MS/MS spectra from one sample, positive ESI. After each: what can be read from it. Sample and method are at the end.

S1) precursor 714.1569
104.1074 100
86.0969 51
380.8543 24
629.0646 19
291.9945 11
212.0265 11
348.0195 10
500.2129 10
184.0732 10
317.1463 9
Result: Fragments with one fitting formula: 104.1074 C5H14NO+, 86.0969 C5H12N+. Retention 18.1 min.

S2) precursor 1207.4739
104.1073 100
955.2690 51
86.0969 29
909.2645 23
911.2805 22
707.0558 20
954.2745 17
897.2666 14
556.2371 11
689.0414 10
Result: Fragments with one fitting formula: 104.1073 C5H14NO+, 86.0969 C5H12N+. Retention 18.1 min.

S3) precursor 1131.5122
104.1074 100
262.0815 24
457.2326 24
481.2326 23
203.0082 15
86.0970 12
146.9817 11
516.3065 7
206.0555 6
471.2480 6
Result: Fragments with one fitting formula: 104.1074 C5H14NO+, 86.0970 C5H12N+. Retention 18.1 min.

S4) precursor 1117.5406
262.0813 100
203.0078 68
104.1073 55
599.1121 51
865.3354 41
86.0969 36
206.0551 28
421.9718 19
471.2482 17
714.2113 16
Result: Fragments with one fitting formula: 104.1073 C5H14NO+, 86.0969 C5H12N+. Retention 18.1 min.

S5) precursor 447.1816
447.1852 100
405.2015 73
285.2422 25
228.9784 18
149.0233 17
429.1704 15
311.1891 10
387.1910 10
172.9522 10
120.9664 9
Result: Unknown. Retention 18.1 min.

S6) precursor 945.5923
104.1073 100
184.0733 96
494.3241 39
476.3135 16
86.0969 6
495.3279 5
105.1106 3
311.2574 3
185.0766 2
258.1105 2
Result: Fragments with one fitting formula: 104.1073 C5H14NO+, 86.0969 C5H12N+. Retention 18.2 min.

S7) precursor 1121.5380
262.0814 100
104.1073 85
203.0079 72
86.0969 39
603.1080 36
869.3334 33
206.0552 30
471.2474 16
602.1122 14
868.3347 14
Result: Fragments with one fitting formula: 104.1073 C5H14NO+, 86.0969 C5H12N+. Retention 18.2 min.

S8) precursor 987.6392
184.0732 100 C5H15NO4P+
104.1073 99 C5H14NO+
494.3239 39
476.3133 16 C24H47NO6P+
86.0969 6 C5H12N+
495.3272 5
258.1101 3
311.2580 2
105.1105 2
185.0768 2
Result: Tentative composition C48H97N2O14P2+. Confidence 0.88. Retention 18.2 min.

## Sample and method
Sample origin: Bathymodiolus azoricus
Mass spectrometer: Q Exactive
Preparation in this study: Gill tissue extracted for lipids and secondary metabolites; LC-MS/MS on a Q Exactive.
Sample metadata: material: gill tissue
Data set: Bathymodiolus comp
